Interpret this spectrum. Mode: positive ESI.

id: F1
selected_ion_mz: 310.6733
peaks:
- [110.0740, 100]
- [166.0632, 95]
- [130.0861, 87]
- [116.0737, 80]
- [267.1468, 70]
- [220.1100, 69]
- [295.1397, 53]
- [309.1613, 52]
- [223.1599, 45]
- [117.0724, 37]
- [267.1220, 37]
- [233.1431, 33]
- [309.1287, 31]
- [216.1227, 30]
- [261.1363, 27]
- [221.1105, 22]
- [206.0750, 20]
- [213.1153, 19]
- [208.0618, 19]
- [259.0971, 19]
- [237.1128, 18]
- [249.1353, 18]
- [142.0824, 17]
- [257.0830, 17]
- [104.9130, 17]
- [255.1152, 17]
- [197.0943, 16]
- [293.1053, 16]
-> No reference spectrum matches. No confident formula. Observed at 3.1 min.

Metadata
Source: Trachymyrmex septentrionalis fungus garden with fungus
Mass spectrometer: maXis
Study design: Fungus gardens of the ant Trachymyrmex septentrionalis colonized with the fungal strain JKS1884 were deconstructed into many sub-samples and extracted for metabolomics. The design maps chemistry across fungus garden pieces, with ants, blanks and standards as controls.
Run details: material: fungus garden; strain: JKS1884; extract: dichloromethane-methanol 2:1; method: C18 reverse phase, ESI positive, maXis Q-TOF
Title: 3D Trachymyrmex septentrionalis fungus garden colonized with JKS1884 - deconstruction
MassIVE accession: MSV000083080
